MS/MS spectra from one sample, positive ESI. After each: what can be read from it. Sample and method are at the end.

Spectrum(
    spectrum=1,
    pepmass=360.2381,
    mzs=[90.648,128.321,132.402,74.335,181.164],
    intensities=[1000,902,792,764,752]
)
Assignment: Ion formula probably C18H34NO6+. This scan alone may not settle the call. Some main peaks are unassigned, so the spectrum may be mixed. Retention time: 10.1 min. Energy setting: 30.

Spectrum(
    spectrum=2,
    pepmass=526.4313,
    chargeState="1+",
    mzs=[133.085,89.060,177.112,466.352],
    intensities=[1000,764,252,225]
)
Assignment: Likely formula C27H56O8 ([M+NH4]+, ion C27H60NO8+). Retention time: 10.1 min. Energy setting: 30.
Structure candidates for C27H56O8 [M+NH4]+, most likely first: CCCCCCCCCCCCCOCCOCCOCCOCCOCCOCCOCCO, p=0.15; not listed, p=0.85

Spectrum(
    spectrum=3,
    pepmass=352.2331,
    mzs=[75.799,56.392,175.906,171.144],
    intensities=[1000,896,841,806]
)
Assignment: Ion formula probably C16H34NO7+. This ion alone may not settle the call. Some main peaks are unassigned, so the spectrum may be mixed. The spectrum may be mixed. Retention time: 10.1 min. Energy setting: 30.

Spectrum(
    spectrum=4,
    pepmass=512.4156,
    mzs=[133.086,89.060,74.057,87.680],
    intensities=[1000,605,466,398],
    assignment=["C6H13O3+","C4H9O2+","",""]
)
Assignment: Likely formula C26H54O8 ([M+NH4]+, ion C26H58NO8+). Retention time: 10.1 min. Energy setting: 30.
Structure candidates for C26H54O8 [M+NH4]+, most likely first: Dodecylheptaglycol, CCCCCCCCCCCCOCCOCCOCCOCCOCCOCCOCCO, p=0.37; not listed, p=0.63

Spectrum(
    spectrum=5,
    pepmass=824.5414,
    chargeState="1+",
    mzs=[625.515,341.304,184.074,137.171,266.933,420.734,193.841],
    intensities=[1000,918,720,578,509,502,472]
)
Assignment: Ion formula probably C45H79NO10P+. This scan alone may not settle the call. Retention time: 10.1 min. Energy setting: 30.

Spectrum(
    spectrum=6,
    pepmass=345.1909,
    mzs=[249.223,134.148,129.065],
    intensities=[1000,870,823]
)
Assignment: Ion formula probably C17H29O7+. This ion alone may not settle the call. Some main peaks are unassigned, so the spectrum may be mixed. Retention time: 10.1 min. Energy setting: 30.

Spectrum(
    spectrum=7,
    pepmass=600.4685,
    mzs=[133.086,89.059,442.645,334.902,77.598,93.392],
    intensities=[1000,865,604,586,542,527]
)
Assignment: Likely Polidocanol, CCCCCCCCCCCCOCCOCCOCCOCCOCCOCCOCCOCCOCCO or a close isomer (C30H62O10, [M+NH4]+). Some main peaks are unassigned, so the spectrum may be mixed. Retention time: 10.1 min. Energy setting: 30.

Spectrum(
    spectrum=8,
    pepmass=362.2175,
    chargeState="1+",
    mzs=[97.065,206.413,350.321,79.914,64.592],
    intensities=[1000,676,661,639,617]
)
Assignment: Ion formula probably C17H32NO7+. This scan alone may not settle the call. Some main peaks are unassigned, so the spectrum may be mixed. Retention time: 10.1 min. Energy setting: 30.

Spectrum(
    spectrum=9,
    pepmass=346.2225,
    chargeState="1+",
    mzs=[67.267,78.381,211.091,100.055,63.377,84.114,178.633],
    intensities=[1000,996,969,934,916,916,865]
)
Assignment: Ion formula probably C17H32NO6+. This scan alone may not settle the call. Some main peaks are unassigned, so the spectrum may be mixed. Retention time: 10.1 min. Energy setting: 30.

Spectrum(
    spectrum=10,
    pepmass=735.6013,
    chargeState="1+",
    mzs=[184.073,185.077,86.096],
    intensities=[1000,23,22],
    assignment=["C5H15NO4P+","",""]
)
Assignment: A weak lead: SM 35:0;O3, C40H83N2O7P, [M+H]+. Retention time: 10.1 min. Energy setting: 30.

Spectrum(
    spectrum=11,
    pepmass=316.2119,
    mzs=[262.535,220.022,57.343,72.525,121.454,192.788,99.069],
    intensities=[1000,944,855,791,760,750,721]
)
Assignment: Ion formula probably C16H30NO5+. Some main peaks are unassigned, so the spectrum may be mixed. The spectrum may be mixed. Retention time: 10.1 min. Energy setting: 30.

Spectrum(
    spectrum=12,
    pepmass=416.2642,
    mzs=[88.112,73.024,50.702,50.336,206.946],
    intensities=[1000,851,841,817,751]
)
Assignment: Ion formula probably C21H38NO7+. Some main peaks are unassigned, so the spectrum may be mixed. The spectrum may be mixed. Retention time: 10.1 min. Energy setting: 30.

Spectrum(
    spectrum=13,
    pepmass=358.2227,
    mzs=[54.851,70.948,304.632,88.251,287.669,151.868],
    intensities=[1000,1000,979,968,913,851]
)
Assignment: Ion formula probably C18H32NO6+. This ion alone may not settle the call. Some main peaks are unassigned, so the spectrum may be mixed. The spectrum may be mixed. Retention time: 10.1 min. Energy setting: 30.

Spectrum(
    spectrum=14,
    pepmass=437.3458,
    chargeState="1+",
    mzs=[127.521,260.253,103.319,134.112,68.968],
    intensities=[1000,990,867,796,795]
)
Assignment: Ion formula probably C26H46NO4+. What was isolated is the M+1 isotope of that ion. Retention time: 10.1 min. Energy setting: 30.

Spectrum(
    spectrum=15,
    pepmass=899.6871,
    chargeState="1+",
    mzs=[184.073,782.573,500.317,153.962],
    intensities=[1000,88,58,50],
    assignment=["C5H15NO4P+","","",""]
)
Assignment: Probably PC 42:4;O, C50H92NO9P, as [M+NH4]+. This scan alone may not settle the call. Retention time: 10.2 min. Energy setting: 30.

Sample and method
Source: Caenorhabditis elegans
Instrument: Thermo Orbitrap ID-X Tribrid
Method: positive mode lipidomics, C18
Time: day 1 adult
Material: whole worms (day 1 adults)
Genotype: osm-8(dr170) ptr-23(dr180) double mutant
Medium: NGM plates with OP50, 51 mM NaCl
Run details: sample source: C.Elegans tissue
Dataset: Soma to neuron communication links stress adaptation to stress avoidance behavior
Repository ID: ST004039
